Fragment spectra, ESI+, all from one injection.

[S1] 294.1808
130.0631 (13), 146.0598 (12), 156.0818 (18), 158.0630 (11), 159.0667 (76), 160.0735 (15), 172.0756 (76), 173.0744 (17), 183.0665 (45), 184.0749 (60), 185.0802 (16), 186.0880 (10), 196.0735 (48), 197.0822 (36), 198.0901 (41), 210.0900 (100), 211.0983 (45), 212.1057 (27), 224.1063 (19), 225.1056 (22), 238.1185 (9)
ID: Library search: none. Tentative formulas, best first: C15H24N3O3+ (59% of fragment height). Retention 7.8 min.

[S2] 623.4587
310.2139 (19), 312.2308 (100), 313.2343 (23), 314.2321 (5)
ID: Tentative composition C42H59N2O2+. Another ion of the same compound would help confirm this. Retention 8.1 min.
Peak assignments: 312.2308 C21H30NO+ | 310.2139 C21H28NO+

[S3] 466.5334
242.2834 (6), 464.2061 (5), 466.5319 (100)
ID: Tentative composition C32H68N+. Class: Organonitrogen compounds. Retention 11.7 min.
Peak assignments: 466.5319 C32H68N+ (precursor) | 242.2834 C16H36N+

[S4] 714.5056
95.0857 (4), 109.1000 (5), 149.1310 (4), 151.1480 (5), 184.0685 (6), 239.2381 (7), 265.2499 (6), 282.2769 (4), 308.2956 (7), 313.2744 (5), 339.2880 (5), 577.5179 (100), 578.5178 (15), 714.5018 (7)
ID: Tentative composition C39H73NO8P+. Retention 11.9 min.
Peak assignments: 714.5018 C39H73NO8P+ (precursor) | 577.5179 C37H69O4+ | 339.2880 C21H39O3+ | 313.2744 C19H37O3+ | 308.2956 C20H38NO+ | 282.2769 C18H36NO+ | 239.2381 C16H31O+ | 151.1480 C11H19+ | 149.1310 C11H17+ | 109.1000 C8H13+ | 95.0857 C7H11+

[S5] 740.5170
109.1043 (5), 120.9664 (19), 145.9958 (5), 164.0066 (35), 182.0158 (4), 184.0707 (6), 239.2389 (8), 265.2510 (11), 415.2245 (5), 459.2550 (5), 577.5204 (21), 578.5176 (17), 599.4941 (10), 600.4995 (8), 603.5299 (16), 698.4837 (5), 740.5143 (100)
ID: Tentative composition C39H76NNaO8P+. Class: Glycerophospholipids. Retention 12.0 min.
Peak assignments: 740.5143 C39H76NNaO8P+ (precursor) | 603.5299 C37H72NaO4+

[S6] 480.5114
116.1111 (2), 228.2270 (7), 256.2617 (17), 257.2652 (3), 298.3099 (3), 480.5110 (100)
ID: Tentatively N-hexadecylhexadecanamide, CCCCCCCCCCCCCCCCNC(=O)CCCCCCCCCCCCCCC or a related isomer (C32H65NO, [M+H]+). Class: Fatty Acyls. Retention 12.7 min.
Peak assignments: 480.5110 C32H66NO+ (precursor) | 298.3099 C19H40NO+ | 256.2617 C16H34NO+
Ranked candidates for C32H65NO [M+H]+: N-hexadecylhexadecanamide, CCCCCCCCCCCCCCCCNC(=O)CCCCCCCCCCCCCCC, p=0.66 | N-octadecyltetradecanamide, CCCCCCCCCCCCCCCCCCNC(=O)CCCCCCCCCCCCC, p=0.09 | none of these, p=0.25

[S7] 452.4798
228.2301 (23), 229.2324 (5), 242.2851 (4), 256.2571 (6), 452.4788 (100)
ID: Tentatively N-hexadecyltetradecanamide, CCCCCCCCCCCCCCCCNC(=O)CCCCCCCCCCCCC or a related isomer (C30H61NO, [M+H]+). Class: Fatty Acyls. Retention 12.7 min.
Peak assignments: 452.4788 C30H62NO+ (precursor) | 242.2851 C16H36N+ | 228.2301 C14H30NO+
Ranked candidates for C30H61NO [M+H]+: N-hexadecyltetradecanamide, CCCCCCCCCCCCCCCCNC(=O)CCCCCCCCCCCCC, p=0.66 | none of these, p=0.34

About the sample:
Listed for the study as a whole: Pseudomonas, Stenotrophomonas, Achromobacter
Mass spectrometer: maXis
Health: cystic fibrosis lung isolate
Material: bacterial culture
Project: MicrobialIsolates CFlungs
MassIVE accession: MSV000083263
